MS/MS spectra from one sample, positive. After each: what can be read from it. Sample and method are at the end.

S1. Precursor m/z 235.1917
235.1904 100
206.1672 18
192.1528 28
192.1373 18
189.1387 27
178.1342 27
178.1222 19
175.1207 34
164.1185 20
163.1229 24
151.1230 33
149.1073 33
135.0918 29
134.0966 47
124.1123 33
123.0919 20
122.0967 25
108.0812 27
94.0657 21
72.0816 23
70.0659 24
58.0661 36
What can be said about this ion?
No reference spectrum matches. No formula scored well. Small ions: 164.1185 C9H14N3+, 124.1123 C8H14N+, 123.0919 C7H11N2+, 108.0812 C7H10N+, 94.0657 C6H8N+, 72.0816 C4H10N+, 70.0659 C4H8N+, 58.0661 C3H8N+. Commonly read as 70.0659 (proline immonium), though other structures fit. The spectrum may be mixed. Observed at 2.2 min. Energy setting: 40.

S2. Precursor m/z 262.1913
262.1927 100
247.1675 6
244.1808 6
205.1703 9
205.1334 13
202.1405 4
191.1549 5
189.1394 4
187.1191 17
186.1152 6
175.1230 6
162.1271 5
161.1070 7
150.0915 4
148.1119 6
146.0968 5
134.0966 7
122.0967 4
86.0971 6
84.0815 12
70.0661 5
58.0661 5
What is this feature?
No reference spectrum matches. No formula scored well. Neutral losses: H2O to 244.1808. Small ions: 146.0968 C10H12N+, 86.0971 C5H12N+, 84.0815 C5H10N+, 70.0661 C4H8N+, 58.0661 C3H8N+. Commonly read as 86.0971 (leucine or isoleucine immonium), 84.0815 (lysine or pipecolate immonium), 70.0661 (proline immonium), though other structures fit. Observed at 2.2 min. Energy setting: 40.

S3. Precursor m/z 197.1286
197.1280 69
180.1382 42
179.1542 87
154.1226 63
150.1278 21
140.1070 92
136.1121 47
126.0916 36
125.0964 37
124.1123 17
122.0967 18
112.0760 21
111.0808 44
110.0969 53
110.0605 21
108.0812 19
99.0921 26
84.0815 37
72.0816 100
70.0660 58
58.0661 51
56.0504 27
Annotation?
Likely formula C10H16N2O2 ([M+H]+, ion C10H17N2O2+). Estimated probability 0.74. The spectrum may be mixed. Observed at 2.2 min. Energy setting: 40.
Peak assignments: 56.0504 C3H6N+ (loss of C7H11NO2); 58.0661 C3H8N+ (loss of C7H9NO2); 70.0660 C4H8N+ (loss of C6H9NO2); 72.0816 C4H10N+ (loss of C6H7NO2); 84.0815 C5H10N+ (loss of C5H7NO2); 99.0921 C5H11N2+ (loss of C5H6O2); 108.0812 C7H10N+ (loss of C3H7NO2); 110.0605 C6H8NO+ (loss of C4H9NO); 110.0969 C7H12N+ (loss of C3H5NO2); 111.0808 C7H11O+ (loss of C3H6N2O); 112.0760 C6H10NO+ (loss of C4H7NO); 124.1123 C8H14N+ (loss of C2H3NO2); 125.0964 C8H13O+ (loss of C2H4N2O); 126.0916 C7H12NO+ (loss of C3H5NO); 136.1121 C9H14N+ (loss of CH3NO2); 140.1070 C8H14NO+ (loss of C2H3NO); 154.1226 C9H16NO+ (loss of HNCO); 197.1280 precursor

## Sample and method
Species: Mus musculus
Instrument: Thermo Q Exactive Plus Orbitrap
Treatment: transverse aortic constriction
Method: positive ion mode, reversed phase C18
Genotype: Fgf21 floxed control (wild type)
Time: 8 weeks post-surgery
Material: heart
Sample: surgery: TAC
Dataset: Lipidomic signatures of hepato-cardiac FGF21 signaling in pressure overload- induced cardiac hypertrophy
